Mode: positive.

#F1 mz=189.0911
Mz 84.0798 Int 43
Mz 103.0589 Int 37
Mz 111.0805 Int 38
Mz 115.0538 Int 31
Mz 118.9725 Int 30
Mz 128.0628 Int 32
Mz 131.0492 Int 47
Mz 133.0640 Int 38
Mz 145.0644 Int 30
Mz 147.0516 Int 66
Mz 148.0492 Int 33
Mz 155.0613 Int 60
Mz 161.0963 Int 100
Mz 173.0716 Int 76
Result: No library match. No confident formula. Mass differences fit CO to 161.0963. Fragments with one fitting formula: 115.0538 C9H7+. Eluted at 8.1 min.

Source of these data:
Organism or sample type: Penicillium citrinum
Acquired on: impact II
Preparation in this study: Fungal extracts analyzed on a Bruker Impact II QTOF mass spectrometer.
Sample metadata: material: fungal extract
Data set: Set of Amazonian fungal strains part 3
Accession: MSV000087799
